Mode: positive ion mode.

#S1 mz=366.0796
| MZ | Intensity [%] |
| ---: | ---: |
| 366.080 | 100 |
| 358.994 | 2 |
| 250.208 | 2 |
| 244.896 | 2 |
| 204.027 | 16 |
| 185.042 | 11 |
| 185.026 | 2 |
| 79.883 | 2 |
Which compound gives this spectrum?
Best ion formula, uncertain: C14H17NNaO9+. Retention 0.8 min.
Ranked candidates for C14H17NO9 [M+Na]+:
  DIBOA + O-Hex, O=C1C(OC2OC(CO)C(O)C(O)C2O)Oc2ccccc2N1O (15%)
  other (85%)
Peak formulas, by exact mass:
  185.042: C6H10NaO5+
  204.027: C8H7NNaO4+
  366.080: C14H17NNaO9+ (precursor)

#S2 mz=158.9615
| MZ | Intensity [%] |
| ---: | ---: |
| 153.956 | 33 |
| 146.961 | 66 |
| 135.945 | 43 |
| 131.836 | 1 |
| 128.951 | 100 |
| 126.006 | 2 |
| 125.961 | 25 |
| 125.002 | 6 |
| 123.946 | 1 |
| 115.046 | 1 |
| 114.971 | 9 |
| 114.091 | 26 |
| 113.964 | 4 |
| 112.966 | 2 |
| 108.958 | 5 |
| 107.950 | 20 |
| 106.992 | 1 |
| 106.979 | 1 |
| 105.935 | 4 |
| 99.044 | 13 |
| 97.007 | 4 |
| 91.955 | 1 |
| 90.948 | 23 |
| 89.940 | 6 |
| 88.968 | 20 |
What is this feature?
Reads as inorganic or metal-containing ion. Retention 1.0 min.

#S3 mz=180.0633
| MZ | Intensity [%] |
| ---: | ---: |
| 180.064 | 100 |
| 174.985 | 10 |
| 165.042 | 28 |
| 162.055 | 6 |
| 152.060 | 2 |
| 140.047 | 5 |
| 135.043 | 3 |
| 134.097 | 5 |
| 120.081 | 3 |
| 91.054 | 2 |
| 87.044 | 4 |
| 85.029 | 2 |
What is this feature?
The ion is C7H11NNaO3+. Another ion of the same compound would help confirm this. Retention 0.6 min.

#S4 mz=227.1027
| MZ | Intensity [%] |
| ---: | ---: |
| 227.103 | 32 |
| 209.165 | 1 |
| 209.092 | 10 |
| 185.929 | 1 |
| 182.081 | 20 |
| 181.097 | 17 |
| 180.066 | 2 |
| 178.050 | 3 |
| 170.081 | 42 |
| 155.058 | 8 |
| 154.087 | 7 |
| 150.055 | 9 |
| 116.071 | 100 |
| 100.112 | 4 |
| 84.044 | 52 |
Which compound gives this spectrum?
[M+H]+ of C10H14N2O4; a weak lead is PyroGlu-Pro, O=C1CCC(C(=O)N2CCCC2C(=O)O)N1 or something close to it. Class: Carboxylic acids and derivatives. Retention 0.5 min.
Ranked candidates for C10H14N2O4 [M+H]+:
  PyroGlu-Pro, O=C1CCC(C(=O)N2CCCC2C(=O)O)N1 (51%)
  CC1=NC(C(=O)N2CCCC2C(=O)O)CO1 (5%)
  Cyclo(Pro-Glu), O=C(O)CCC1NC(=O)C2CCCN2C1=O (3%)
  other (41%)
Peak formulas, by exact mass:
  84.044: C4H6NO+
  116.071: C5H10NO2+
  150.055: C8H8NO2+ (loss of C2H7NO2)
  154.087: C8H12NO2+ (loss of C2H3NO2)
  170.081: C8H12NO3+ (loss of C2H3NO)
  181.097: C9H13N2O2+ (loss of CH2O2)
  182.081: C9H12NO3+ (loss of CH3NO)
  209.092: C10H13N2O3+ (loss of H2O)
  227.103: C10H15N2O4+ (precursor)

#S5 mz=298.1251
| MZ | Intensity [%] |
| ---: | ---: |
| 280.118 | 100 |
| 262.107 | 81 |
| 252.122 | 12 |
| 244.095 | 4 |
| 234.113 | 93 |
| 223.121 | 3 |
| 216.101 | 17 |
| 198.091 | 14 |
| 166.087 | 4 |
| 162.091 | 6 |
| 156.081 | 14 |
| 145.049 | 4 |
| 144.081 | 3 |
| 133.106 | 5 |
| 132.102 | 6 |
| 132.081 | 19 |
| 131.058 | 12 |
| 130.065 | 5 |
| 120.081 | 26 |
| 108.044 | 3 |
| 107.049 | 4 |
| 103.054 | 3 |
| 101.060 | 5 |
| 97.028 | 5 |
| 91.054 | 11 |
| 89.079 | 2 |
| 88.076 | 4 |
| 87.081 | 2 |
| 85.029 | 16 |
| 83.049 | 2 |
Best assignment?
Low-mass fragments fit 156.081 C11H10N+, 132.081 C9H10N+, 130.065 C9H8N+, 120.081 C8H10N+, 91.054 C7H7+, 85.029 C4H5O2+. Possible markers: 120.081 (phenylalanine immonium). No confident formula. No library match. Retention 0.6 min.

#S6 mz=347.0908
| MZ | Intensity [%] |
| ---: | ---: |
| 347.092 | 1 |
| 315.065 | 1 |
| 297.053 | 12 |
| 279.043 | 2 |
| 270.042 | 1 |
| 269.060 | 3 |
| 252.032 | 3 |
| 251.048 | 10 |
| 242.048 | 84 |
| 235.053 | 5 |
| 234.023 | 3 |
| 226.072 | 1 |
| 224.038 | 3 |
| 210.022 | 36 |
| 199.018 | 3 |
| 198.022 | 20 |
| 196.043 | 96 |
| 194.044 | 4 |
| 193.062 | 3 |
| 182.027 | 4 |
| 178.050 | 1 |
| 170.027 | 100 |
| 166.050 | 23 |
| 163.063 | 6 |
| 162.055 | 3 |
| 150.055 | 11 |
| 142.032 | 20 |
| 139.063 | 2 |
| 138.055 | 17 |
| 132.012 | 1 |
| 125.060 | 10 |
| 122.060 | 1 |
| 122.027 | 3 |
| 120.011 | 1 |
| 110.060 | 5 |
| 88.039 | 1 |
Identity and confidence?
Likely formula C13H18N2O7S ([M+H]+, ion C13H19N2O7S+). Retention 0.5 min.
Peak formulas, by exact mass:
  110.060: C6H8NO+
  125.060: C7H9O2+
  138.055: C7H8NO2+
  142.032: C6H8NOS+
  150.055: C8H8NO2+
  166.050: C8H8NO3+
  170.027: C7H8NO2S+
  182.027: C8H8NO2S+
  194.044: C9H8NO4+
  196.043: C9H10NO2S+
  198.022: C8H8NO3S+
  210.022: C9H8NO3S+
  235.053: C11H11N2O2S+
  242.048: C10H12NO4S+
  251.048: C11H11N2O3S+ (loss of C2H8O4)
  297.053: C12H13N2O5S+ (loss of CH6O2)
  347.092: C13H19N2O7S+ (precursor)

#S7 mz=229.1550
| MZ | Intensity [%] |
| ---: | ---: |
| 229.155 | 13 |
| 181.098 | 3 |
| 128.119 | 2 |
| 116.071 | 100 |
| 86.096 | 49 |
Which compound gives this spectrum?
[M+H]+ of C11H20N2O3; a weak lead is H-Ile-Pro-OH, CCC(C)C(N)C(=O)N1CCCC1C(=O)O or something close to it. Class: Carboxylic acids and derivatives. Retention 1.0 min.
Ranked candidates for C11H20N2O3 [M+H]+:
  H-Ile-Pro-OH, CCC(C)C(N)C(=O)N1CCCC1C(=O)O (40%)
  Leucylproline, CC(C)CC(N)C(=O)N1CCCC1C(=O)O (10%)
  other (50%)
Peak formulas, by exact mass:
  86.096: C5H12N+
  116.071: C5H10NO2+
  229.155: C11H21N2O3+ (precursor)

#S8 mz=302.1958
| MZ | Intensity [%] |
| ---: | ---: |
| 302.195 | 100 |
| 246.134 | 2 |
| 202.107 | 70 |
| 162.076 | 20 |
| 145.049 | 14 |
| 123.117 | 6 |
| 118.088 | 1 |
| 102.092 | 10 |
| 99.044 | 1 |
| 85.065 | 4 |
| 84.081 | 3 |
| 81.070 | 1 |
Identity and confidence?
[M+H]+ of C15H27NO5, probably CC1(C)CC(O)CC(C)(C)N1CCOC(=O)CCC(=O)O. Retention 0.6 min.
Ranked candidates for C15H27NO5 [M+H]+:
  CC1(C)CC(O)CC(C)(C)N1CCOC(=O)CCC(=O)O (73%)
  other (27%)
Peak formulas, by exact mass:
  84.081: C5H10N+ tetrahydropyridinium (piperidine type)
  85.065: C5H9O+
  102.092: C5H12NO+
  123.117: C9H15+
  145.049: C6H9O4+ from *CCOC(=O)CCC(=O)O
  162.076: C6H12NO4+
  202.107: C9H16NO4+
  302.195: C15H28NO5+ (precursor)

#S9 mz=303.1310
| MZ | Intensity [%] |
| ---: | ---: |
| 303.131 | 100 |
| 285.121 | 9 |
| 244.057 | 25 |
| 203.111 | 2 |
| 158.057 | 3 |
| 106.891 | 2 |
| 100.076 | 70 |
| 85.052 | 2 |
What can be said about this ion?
Best ion formula, uncertain: C14H20N2NaO4+. This scan alone may not settle the call. Retention 0.6 min.
Peak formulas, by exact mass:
  100.076: C5H10NO+
  158.057: C8H9NNaO+
  244.057: C11H11NNaO4+ (loss of C3H9N)
  285.121: C14H18N2NaO3+ (loss of H2O)
  303.131: C14H20N2NaO4+ (precursor)

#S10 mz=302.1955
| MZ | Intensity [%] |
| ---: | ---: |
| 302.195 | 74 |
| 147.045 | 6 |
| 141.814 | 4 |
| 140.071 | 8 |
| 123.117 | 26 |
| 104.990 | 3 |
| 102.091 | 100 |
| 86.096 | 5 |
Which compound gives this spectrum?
[M+H]+ of C15H27NO5; best candidate, uncertain: CC1(C)CC(OC(=O)CCC(=O)O)CC(C)(C)N1CCO. Retention 0.9 min.
Ranked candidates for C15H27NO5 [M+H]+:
  CC1(C)CC(OC(=O)CCC(=O)O)CC(C)(C)N1CCO (63%)
  CC1(C)CC(O)CC(C)(C)N1CCOC(=O)CCC(=O)O (5%)
  CCON1C(C)(C)CC(OC(=O)CCC(=O)O)CC1(C)C (4%)
  CC(O)N1C(C)(C)CC(OC(=O)CCC(=O)O)CC1(C)C (3%)
  other (25%)
Peak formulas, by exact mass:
  86.096: C5H12N+
  102.091: C5H12NO+
  123.117: C9H15+
  140.071: C7H10NO2+
  147.045: C9H7O2+
  302.195: C15H28NO5+ (precursor)

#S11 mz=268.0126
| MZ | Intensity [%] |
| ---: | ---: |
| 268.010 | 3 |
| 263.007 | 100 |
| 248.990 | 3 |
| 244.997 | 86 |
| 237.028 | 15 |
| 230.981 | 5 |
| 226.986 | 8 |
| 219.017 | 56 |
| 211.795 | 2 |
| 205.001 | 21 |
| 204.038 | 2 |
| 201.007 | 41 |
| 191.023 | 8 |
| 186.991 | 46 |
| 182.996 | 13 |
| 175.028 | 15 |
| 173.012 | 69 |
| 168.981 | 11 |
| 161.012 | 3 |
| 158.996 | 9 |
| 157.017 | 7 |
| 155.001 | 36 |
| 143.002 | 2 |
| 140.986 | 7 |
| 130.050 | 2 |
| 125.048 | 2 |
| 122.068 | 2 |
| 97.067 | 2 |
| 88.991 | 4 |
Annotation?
Reads as metal adduct ion. Retention 0.7 min.

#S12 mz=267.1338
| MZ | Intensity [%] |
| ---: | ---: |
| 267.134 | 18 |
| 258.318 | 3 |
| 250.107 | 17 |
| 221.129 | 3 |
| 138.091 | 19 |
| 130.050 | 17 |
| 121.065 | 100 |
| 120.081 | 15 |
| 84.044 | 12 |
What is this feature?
[M+H]+ of C13H18N2O4, probably gamma-glutamyltyramine, NC(CCC(=O)NCCc1ccc(O)cc1)C(=O)O. Retention 0.7 min.
Ranked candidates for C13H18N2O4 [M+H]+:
  gamma-glutamyltyramine, NC(CCC(=O)NCCc1ccc(O)cc1)C(=O)O (71%)
  NC(=O)CCC(NCCc1ccc(O)cc1)C(=O)O (3%)
  other (26%)
Peak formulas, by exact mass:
  84.044: C4H6NO+
  120.081: C8H10N+
  121.065: C8H9O+ from *CCc1ccc(O)cc1
  130.050: C5H8NO3+ from *C(=O)CCC(N)C(=O)O
  138.091: C8H12NO+ from *NCCc1ccc(O)cc1
  250.107: C13H16NO4+ (loss of NH3)
  267.134: C13H19N2O4+ (precursor)

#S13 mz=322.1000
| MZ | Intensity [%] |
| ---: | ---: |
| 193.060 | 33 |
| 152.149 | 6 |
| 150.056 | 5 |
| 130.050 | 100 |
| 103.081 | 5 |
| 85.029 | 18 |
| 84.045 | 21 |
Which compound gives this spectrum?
Low-mass fragments fit 130.050 C5H8NO3+, 85.029 C4H5O2+, 84.045 C4H6NO+. Possible markers: 84.045 (glutamate or glutamine fragment). No confident formula. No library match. Retention 0.7 min.

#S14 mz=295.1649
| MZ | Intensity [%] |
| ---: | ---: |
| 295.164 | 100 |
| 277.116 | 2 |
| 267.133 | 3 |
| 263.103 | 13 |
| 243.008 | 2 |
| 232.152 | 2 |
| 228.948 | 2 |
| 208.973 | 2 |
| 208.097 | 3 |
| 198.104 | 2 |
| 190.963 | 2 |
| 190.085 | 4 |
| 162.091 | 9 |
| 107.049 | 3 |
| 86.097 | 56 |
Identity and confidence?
[M+H]+ of C15H22N2O4; a weak lead is Ile-Tyr, CCC(C)C(N)C(=O)NC(Cc1ccc(O)cc1)C(=O)O or something close to it. Class: Carboxylic acids and derivatives. Retention 0.6 min.
Ranked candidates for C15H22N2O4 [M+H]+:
  H-Leu-Tyr-OH, CC(C)CC(N)C(=O)NC(Cc1ccc(O)cc1)C(=O)O (15%)
  Ile-Tyr, CCC(C)C(N)C(=O)NC(Cc1ccc(O)cc1)C(=O)O (5%)
  other (80%)
Peak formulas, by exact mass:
  86.097: C5H12N+
  107.049: C7H7O+
  162.091: C10H12NO+
  190.085: C11H12NO2+
  208.097: C11H14NO3+ (loss of C4H9NO)
  267.133: C13H19N2O4+ (loss of C2H4)
  295.164: C15H23N2O4+ (precursor)

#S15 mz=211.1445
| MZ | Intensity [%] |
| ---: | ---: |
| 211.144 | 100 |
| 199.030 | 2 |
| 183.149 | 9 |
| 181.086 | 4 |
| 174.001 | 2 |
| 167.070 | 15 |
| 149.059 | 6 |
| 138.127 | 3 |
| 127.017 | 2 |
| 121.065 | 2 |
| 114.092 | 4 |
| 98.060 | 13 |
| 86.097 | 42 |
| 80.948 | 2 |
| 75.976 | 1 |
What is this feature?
[M+H]+ of C11H18N2O2; a weak lead is Cyclo(proline-leucine), CC(C)CC1NC(=O)C2CCCN2C1=O or something close to it. Class: Carboxylic acids and derivatives. Retention 0.9 min.
Ranked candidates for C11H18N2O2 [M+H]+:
  Cyclo(proline-leucine), CC(C)CC1NC(=O)C2CCCN2C1=O (54%)
  other (46%)
Peak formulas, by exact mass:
  86.097: C5H12N+
  98.060: C5H8NO+
  114.092: C6H12NO+ (loss of C5H7NO)
  121.065: C8H9O+ (loss of C3H10N2O)
  138.127: C9H16N+ (loss of C2H3NO2)
  183.149: C10H19N2O+ (loss of CO)
  211.144: C11H19N2O2+ (precursor)

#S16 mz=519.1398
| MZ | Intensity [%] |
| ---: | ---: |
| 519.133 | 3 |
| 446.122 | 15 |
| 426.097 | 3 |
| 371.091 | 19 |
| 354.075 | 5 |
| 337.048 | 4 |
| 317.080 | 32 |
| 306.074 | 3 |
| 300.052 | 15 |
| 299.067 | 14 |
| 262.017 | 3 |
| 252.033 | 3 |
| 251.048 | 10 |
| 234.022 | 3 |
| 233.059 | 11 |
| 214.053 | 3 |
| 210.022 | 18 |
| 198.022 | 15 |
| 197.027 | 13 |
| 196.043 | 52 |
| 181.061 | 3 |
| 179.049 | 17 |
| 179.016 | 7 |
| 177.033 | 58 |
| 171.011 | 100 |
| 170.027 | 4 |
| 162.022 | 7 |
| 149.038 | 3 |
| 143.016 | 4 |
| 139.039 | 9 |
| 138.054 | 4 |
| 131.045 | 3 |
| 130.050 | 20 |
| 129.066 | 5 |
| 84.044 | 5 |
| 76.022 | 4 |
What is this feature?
Likely formula C19H26N4O11S ([M+H]+, ion C19H27N4O11S+). Retention 0.5 min.
Peak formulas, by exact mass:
  76.022: C2H6NS+
  84.044: C4H6NO+
  129.066: C5H9N2O2+
  130.050: C5H8NO3+
  139.039: C7H7O3+
  143.016: C6H7O2S+
  162.022: C5H8NO3S+
  170.027: C7H8NO2S+
  171.011: C7H7O3S+
  179.016: C9H7O2S+
  196.043: C9H10NO2S+
  197.027: C9H9O3S+
  198.022: C8H8NO3S+
  210.022: C9H8NO3S+
  317.080: C12H17N2O6S+
  337.048: C14H13N2O6S+
  354.075: C14H16N3O6S+
  371.091: C15H19N2O7S+
  446.122: C17H24N3O9S+ (loss of C2H3NO2)
  519.133: C19H27N4O11S+ (precursor)

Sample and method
Organism or sample type: Zea mays
MS platform: Q-Exactive
Preparation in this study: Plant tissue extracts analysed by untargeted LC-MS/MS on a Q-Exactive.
Time: time point T3
Material: root
Treatment: uninoculated control
Dataset: Corn Time Laps II
